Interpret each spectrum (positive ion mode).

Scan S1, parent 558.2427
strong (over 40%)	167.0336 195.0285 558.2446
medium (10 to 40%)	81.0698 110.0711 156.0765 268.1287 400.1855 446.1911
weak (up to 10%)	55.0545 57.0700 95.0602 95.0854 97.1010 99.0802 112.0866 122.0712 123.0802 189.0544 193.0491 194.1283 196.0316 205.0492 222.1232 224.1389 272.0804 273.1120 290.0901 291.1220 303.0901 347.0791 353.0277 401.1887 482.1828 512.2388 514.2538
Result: Ranked ion formulas (unconfirmed): C28H36N3O9+ (94% of fragment height). The first would be C28H35N3O9 as [M+H]+. Assuming C28H36N3O9+: assigned ions: 400.1855 C21H26N3O5+, 268.1287 C12H18N3O4+, 195.0285 C9H7O5+, 167.0336 C8H7O4+, 156.0765 C6H10N3O2+, 110.0711 C5H8N3+. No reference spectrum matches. tR 4.1 min.

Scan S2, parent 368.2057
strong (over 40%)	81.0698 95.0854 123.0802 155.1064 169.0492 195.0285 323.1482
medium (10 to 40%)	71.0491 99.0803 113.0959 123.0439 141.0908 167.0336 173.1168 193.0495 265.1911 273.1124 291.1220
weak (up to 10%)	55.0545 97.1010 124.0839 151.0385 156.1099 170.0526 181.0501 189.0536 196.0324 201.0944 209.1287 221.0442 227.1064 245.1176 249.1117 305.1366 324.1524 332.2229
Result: Mass differences fit C2H7N to 323.1482. Peaks explained: 169.0492 C8H9O4+, 155.1064 C9H15O2+, 123.0802 C8H11O+. Best ion formula, uncertain: C19H30NO6+. Estimated probability 0.81. tR 4.2 min.

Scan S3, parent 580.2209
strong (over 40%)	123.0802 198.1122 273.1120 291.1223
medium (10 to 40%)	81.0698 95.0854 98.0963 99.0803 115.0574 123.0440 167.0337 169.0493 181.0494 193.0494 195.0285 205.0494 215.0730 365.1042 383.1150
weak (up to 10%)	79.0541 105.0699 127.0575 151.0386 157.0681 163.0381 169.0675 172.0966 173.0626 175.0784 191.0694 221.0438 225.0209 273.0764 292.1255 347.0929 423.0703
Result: By mass alone: 172.0966 C8H14NO3+, 169.0493 C8H9O4+, 123.0802 C8H11O+, 123.0440 C7H7O2+, 99.0803 C6H11O+, 98.0963 C6H12N+, 95.0854 C7H11+, 81.0698 C6H9+. Ranked ion formulas (unconfirmed): C22H39NNaO15+ (94% of fragment height). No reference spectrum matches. tR 4.2 min.

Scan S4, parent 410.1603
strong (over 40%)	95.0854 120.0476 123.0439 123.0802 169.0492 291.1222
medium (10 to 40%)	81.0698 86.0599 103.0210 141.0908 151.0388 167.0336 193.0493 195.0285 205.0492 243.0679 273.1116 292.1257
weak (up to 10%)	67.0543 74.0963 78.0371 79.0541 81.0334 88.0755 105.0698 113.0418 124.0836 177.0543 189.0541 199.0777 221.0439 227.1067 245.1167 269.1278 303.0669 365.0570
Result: By mass alone: 169.0492 C8H9O4+, 141.0908 C8H13O2+, 123.0802 C8H11O+, 123.0439 C7H7O2+, 95.0854 C7H11+, 88.0755 C4H10NO+, 86.0599 C4H8NO+, 81.0698 C6H9+. Ranked ion formulas (unconfirmed): C18H29NNaO6S+ (97% of fragment height). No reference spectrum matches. tR 4.2 min.

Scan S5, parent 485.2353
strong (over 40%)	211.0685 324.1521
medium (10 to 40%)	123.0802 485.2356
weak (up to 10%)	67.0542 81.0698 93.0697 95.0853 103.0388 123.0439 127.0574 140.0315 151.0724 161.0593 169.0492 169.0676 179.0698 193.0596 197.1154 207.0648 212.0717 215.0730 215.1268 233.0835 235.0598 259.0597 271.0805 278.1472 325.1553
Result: By mass alone: 123.0802 C8H11O+, 95.0853 C7H11+. No formula scored well. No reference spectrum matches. tR 4.2 min.

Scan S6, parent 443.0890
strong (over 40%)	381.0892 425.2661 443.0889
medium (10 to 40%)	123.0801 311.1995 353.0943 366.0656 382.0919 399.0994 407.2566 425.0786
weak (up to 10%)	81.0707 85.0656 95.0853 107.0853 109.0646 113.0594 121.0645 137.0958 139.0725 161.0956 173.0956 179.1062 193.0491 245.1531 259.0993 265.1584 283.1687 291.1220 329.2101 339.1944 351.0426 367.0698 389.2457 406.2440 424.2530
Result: Mass differences fit H2O to 425.0786, CO2 to 399.0994. Fragments: 399.0994 C20H19N2O5S+, 381.0892 C20H17N2O4S+. Likely formula C21H18N2O7S ([M+H]+, ion C21H19N2O7S+). Estimated probability 0.80. tR 4.3 min.

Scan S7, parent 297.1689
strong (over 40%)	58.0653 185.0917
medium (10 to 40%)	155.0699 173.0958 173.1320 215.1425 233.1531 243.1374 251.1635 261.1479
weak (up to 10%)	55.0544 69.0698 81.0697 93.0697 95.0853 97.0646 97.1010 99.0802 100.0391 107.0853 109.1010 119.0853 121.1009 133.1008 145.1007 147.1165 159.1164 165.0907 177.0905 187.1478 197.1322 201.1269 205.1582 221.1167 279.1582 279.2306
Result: Mass differences fit 2 H2O to 261.1479, CH2O2 to 251.1635, 3 H2O to 243.1374, CH2O2 + H2O to 233.1531. Likely formula C16H24O5 ([M+H]+, ion C16H25O5+). Much of the strong signal is not assigned to this ion. tR 4.3 min.

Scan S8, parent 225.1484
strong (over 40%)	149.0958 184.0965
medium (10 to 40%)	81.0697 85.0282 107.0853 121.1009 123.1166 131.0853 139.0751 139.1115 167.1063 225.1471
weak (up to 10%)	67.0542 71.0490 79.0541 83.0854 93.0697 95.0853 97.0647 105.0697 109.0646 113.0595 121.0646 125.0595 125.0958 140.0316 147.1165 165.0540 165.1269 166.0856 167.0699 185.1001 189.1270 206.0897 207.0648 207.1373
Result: Assigned ions: 149.0958 C10H13O+, 139.0751 C8H11O2+, 123.1166 C9H15+, 107.0853 C8H11+, 85.0282 C4H5O2+, 81.0697 C6H9+. Composition C13H21O3+; not identified further. Estimated probability 0.90. tR 4.3 min.

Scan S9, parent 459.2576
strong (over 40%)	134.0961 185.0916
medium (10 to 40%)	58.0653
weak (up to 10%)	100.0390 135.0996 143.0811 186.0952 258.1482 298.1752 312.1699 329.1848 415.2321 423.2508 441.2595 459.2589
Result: Best ion formula, uncertain: C23H39O9+. This ion alone may not settle the call. Much of the strong signal is not assigned to this ion. tR 4.3 min.

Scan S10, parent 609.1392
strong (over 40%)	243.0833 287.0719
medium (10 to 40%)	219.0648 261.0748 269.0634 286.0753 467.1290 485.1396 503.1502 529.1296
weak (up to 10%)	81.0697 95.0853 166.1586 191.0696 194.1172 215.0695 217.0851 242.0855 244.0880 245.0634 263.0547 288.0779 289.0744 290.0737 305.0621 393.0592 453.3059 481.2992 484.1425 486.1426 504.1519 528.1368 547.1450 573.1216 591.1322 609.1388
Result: Main product ions: 529.1296 C24H26NaO12+, 503.1502 C23H28NaO11+, 485.1396 C23H26NaO10+, 261.0748 C14H13O5+, 243.0833 C9H16NaO6+, 219.0648 C12H11O4+. Best ion formula, uncertain: C25H30NaO16+. Estimated probability 0.63. tR 4.4 min.

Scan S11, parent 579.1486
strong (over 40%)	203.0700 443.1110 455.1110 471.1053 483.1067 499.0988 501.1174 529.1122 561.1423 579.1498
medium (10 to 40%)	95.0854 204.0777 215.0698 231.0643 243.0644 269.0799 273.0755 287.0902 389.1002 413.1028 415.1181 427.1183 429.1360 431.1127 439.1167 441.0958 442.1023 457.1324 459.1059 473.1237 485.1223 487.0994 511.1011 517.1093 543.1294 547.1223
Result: Mass differences fit CH4O to 547.1223. Fragment formulas: 501.1174 C28H21O9+, 471.1053 C27H19O8+. Likely formula C30H26O12 ([M+H]+, ion C30H27O12+). Estimated probability 0.84. tR 4.4 min.
Candidates for C30H26O12 [M+H]+, with the chance of each: COC(=O)c1c(O)cc(OC)cc1-c1c(C)cc(O)c(O)c1-c1c(O)c(O)cc(C)c1-c1cc(O)cc(O)c1C(=O)O (in silico) (7%) | COc1cc(O)c(C(=O)O)c(-c2c(C)cc(O)c(O)c2-c2c(O)c(O)cc(C)c2-c2cc(OC)cc(O)c2C(=O)O)c1 (7%) | COC1=CC(=O)c2c(O)c(OC)c3c4c2C12OOC41C(=C(OC)C(=O)c4c(O)cc(OC)c2c41)CC(C)(O)C3C(C)=O (4%) | none of these (82%)

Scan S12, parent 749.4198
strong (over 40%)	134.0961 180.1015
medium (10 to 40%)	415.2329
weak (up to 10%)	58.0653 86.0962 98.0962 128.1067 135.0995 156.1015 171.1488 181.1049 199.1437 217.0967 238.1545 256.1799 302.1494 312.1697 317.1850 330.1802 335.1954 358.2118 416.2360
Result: By mass alone: 134.0961 C9H12N+, 128.1067 C7H14NO+, 58.0653 C3H8N+. No formula scored well. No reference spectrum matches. tR 4.4 min.

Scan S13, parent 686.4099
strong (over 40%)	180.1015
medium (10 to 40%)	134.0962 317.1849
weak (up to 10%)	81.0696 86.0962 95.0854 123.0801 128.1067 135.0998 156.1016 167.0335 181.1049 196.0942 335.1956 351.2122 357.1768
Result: Likely formula C18H26N2O4 ([2M+NH4]+, ion C36H56N5O8+). Class: Carboxylic acids and derivatives. This ion alone may not settle the call. Estimated probability 0.90. tR 4.4 min.

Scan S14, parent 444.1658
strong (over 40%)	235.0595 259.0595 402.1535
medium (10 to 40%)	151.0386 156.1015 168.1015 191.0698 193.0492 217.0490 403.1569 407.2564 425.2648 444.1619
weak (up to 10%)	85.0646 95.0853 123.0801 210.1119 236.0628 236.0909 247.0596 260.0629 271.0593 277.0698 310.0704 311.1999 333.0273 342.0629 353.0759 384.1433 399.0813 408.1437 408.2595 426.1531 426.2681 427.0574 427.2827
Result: Peaks explained: 402.1535 C21H24NO7+, 259.0595 C14H11O5+, 235.0595 C12H11O5+, 168.1015 C9H14NO2+, 156.1015 C8H14NO2+, 151.0386 C8H7O3+. Likely formula C23H25NO8 ([M+H]+, ion C23H26NO8+). Estimated probability 0.85. tR 4.5 min.

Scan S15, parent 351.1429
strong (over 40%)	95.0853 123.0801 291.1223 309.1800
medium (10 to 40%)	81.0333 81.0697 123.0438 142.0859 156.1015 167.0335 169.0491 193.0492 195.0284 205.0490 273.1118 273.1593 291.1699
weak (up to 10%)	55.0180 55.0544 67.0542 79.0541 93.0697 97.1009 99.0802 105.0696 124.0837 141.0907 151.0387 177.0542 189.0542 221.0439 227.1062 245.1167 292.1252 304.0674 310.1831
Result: Mass differences fit C2H4O2 to 291.1223. Main product ions: 291.1223 C16H19O5+, 123.0801 C8H11O+, 95.0853 C7H11+. Likely formula C18H22O7 ([M+H]+, ion C18H23O7+). Estimated probability 0.96. tR 4.5 min.
Candidates for C18H22O7 [M+H]+, with the chance of each: Alterchromanone A, CC(=O)OC(C)CCCC1CC(=O)c2c(CC(=O)O)cc(O)cc2O1 (10%) | CC(=O)OC1CCCC(C)OC(=O)Cc2cc(O)cc(O)c2C(=O)C1 (in silico) (8%) | none of these (82%)

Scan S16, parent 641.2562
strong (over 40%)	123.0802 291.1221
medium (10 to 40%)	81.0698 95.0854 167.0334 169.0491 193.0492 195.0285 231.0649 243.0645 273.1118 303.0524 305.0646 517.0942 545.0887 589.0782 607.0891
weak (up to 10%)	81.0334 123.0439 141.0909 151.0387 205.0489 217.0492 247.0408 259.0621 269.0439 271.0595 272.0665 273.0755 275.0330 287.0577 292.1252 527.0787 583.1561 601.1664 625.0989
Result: By mass alone: 169.0491 C8H9O4+, 141.0909 C8H13O2+, 123.0802 C8H11O+, 123.0439 C7H7O2+, 95.0854 C7H11+, 81.0698 C6H9+, 81.0334 C5H5O+. No formula scored well. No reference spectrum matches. tR 4.5 min.

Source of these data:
Organism or sample type: Alternaria
Mass spectrometer: Q Exactive
Study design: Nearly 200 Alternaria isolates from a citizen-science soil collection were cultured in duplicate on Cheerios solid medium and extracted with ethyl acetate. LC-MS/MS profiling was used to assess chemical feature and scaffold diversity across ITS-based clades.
Extract: ethyl acetate
Material: fungal culture extract
Method: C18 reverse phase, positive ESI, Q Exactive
Time: 3 weeks
Project: Chemical and Genetic Fungal Diversity
